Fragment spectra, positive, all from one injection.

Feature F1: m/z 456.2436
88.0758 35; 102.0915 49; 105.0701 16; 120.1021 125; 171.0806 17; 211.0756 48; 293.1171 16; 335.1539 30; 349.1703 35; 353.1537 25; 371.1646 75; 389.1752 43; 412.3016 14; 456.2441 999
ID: Low-mass fragments fit 120.1021 C5H14NO2+, 105.0701 C8H9+, 102.0915 C5H12NO+, 88.0758 C4H10NO+. No confident formula. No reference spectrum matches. Observed at 9.8 min.

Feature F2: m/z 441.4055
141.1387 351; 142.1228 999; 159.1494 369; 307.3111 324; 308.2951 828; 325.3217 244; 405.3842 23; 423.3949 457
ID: Tentatively N-[2-(hexanoylamino)ethyl]-12-hydroxyoctadecanamide, CCCCCCC(O)CCCCCCCCCCC(=O)NCCNC(=O)CCCCC or a related isomer (C26H52N2O3, [M+H]+). Likely class: Fatty Acyls. Observed at 10.7 min.
Candidates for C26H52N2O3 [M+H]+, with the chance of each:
  N-[2-(hexanoylamino)ethyl]-12-hydroxyoctadecanamide, CCCCCCC(O)CCCCCCCCCCC(=O)NCCNC(=O)CCCCC 0.63
  something else 0.37
Assigned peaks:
  141.1387: C8H17N2+
  142.1228: C8H16NO+
  159.1494: C8H19N2O+
  307.3111: C20H39N2+
  308.2951: C20H38NO+
  325.3217: C20H41N2O+
  423.3949: C26H51N2O2+ loss of H2O

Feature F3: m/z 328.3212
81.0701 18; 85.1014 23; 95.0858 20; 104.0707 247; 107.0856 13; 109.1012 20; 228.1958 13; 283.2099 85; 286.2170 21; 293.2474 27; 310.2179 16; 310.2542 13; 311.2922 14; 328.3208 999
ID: C20H42NO2+; most likely C20H41NO2 as [M+H]+. No structure assigned. Observed at 10.4 min.
Assigned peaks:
  81.0701: C6H9+
  85.1014: C6H13+
  95.0858: C7H11+
  104.0707: C4H10NO2+
  107.0856: C8H11+
  109.1012: C8H13+
  228.1958: C13H26NO2+
  328.3208: C20H42NO2+ (precursor)

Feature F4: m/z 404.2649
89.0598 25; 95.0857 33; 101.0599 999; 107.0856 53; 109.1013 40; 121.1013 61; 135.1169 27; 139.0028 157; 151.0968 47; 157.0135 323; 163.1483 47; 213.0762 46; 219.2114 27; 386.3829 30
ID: Tentative composition C20H38NO7+. Observed at 10.3 min.
Assigned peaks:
  101.0599: C5H9O2+
  107.0856: C8H11+
  109.1013: C8H13+
  121.1013: C9H13+
  151.0968: C6H15O4+
  157.0135: C6H5O5+
  163.1483: C12H19+
  213.0762: C10H13O5+

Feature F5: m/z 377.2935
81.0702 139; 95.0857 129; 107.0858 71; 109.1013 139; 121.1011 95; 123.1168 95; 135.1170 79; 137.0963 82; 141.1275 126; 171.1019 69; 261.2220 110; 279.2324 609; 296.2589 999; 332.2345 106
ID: Precursor loses C2H7N to 332.2345. Low-mass fragments fit 171.1019 C9H15O3+, 141.1275 C9H17O+, 137.0963 C9H13O+, 135.1170 C10H15+, 123.1168 C9H15+, 121.1011 C9H13+, 109.1013 C8H13+, 107.0858 C8H11+, 95.0857 C7H11+, 81.0702 C6H9+. No confident formula. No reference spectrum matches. Observed at 10.6 min.

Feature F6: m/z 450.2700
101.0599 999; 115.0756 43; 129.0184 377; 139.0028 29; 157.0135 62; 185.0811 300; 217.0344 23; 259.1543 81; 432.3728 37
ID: C21H40NO9+; most likely C21H36O9 as [M+NH4]+. No structure assigned. Observed at 10.1 min.
Assigned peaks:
  101.0599: C5H9O2+
  115.0756: C6H11O2+
  129.0184: C5H5O4+
  157.0135: C6H5O5+
  185.0811: C9H13O4+
  259.1543: C13H23O5+

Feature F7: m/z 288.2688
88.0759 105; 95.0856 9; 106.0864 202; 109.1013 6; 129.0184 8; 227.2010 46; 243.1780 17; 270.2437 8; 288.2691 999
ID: Low-mass fragments fit 88.0759 C4H10NO+. No confident formula. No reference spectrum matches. Observed at 9.7 min.

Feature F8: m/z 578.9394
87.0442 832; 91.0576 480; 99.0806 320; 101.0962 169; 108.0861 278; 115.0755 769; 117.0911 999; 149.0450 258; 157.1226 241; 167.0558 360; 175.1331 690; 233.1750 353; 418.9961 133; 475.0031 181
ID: Low-mass fragments fit 157.1226 C9H17O2+, 149.0450 C5H9O5+, 117.0911 C6H13O2+, 115.0755 C6H11O2+, 101.0962 C6H13O+, 99.0806 C6H11O+, 87.0442 C4H7O2+. No confident formula. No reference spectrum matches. Observed at 11.4 min.

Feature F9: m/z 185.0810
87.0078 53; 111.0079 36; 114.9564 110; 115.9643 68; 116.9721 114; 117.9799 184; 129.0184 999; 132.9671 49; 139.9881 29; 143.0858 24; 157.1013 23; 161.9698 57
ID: C9H13O4+; most likely C9H12O4 as [M+H]+. No structure assigned. This scan alone may not settle the call. Observed at 9.9 min.
Assigned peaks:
  87.0078: C3H3O3+ loss of C6H10O
  129.0184: C5H5O4+ loss of C4H8

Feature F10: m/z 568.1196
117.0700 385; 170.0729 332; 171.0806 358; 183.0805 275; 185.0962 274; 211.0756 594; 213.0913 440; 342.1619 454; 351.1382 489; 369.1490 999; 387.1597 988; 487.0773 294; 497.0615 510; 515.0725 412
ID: Low-mass fragments fit 117.0700 C9H9+. Tentative formulas, best first: C22H28NNaO13P+ (score 0.12, explains 100%). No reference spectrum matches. Observed at 9.6 min.

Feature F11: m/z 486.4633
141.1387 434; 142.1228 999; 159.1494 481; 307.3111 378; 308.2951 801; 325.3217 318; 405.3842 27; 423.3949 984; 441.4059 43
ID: Low-mass fragments fit 159.1494 C8H19N2O+, 142.1228 C8H16NO+, 141.1387 C8H17N2+. No confident formula. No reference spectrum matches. Observed at 10.7 min.

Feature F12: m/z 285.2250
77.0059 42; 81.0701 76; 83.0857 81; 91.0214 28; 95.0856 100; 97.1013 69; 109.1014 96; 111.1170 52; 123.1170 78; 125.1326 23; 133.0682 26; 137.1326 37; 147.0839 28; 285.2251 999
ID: C17H33OS+; most likely C17H32OS as [M+H]+. No structure assigned. Observed at 10.7 min.
Assigned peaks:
  77.0059: C2H5OS+
  81.0701: C6H9+
  83.0857: C6H11+
  91.0214: C3H7OS+
  95.0856: C7H11+
  97.1013: C7H13+
  109.1014: C8H13+
  111.1170: C8H15+
  123.1170: C9H15+
  125.1326: C9H17+
  133.0682: C6H13OS+
  137.1326: C10H17+
  147.0839: C7H15OS+
  285.2251: C17H33OS+ (precursor)

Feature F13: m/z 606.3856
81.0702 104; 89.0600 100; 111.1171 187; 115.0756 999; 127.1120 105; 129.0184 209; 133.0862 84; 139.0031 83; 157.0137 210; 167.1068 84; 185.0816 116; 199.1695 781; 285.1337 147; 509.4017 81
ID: Tentative composition C30H56NO11+. Observed at 10.8 min.
Assigned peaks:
  81.0702: C6H9+
  89.0600: C4H9O2+
  111.1171: C8H15+
  115.0756: C6H11O2+
  127.1120: C8H15O+
  129.0184: C5H5O4+
  133.0862: C6H13O3+
  157.0137: C6H5O5+
  167.1068: C10H15O2+
  185.0816: C9H13O4+
  199.1695: C12H23O2+
  285.1337: C14H21O6+

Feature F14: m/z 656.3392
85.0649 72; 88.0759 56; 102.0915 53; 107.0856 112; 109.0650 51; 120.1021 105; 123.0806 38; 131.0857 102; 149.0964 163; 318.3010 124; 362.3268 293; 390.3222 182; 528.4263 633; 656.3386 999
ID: Low-mass fragments fit 149.0964 C10H13O+, 131.0857 C10H11+, 123.0806 C8H11O+, 120.1021 C5H14NO2+, 109.0650 C7H9O+, 107.0856 C8H11+, 102.0915 C5H12NO+, 88.0759 C4H10NO+, 85.0649 C5H9O+. No confident formula. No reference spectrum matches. Observed at 10.3 min.

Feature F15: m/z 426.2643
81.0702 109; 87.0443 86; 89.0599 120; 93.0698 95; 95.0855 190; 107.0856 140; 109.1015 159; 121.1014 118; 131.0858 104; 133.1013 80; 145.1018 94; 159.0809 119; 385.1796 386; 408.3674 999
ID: The ion is C26H36NO4+. This scan alone may not settle the call. Observed at 10.4 min.

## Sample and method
Source given for the study: environmental samples
Instrument: Q Exactive
Study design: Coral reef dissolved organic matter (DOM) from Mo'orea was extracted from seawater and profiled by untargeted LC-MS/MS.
Material: seawater DOM (PPL extract)
Setting: coral reef, Mo'orea
Method: Q Exactive LC-MS/MS, PPL extract
Study: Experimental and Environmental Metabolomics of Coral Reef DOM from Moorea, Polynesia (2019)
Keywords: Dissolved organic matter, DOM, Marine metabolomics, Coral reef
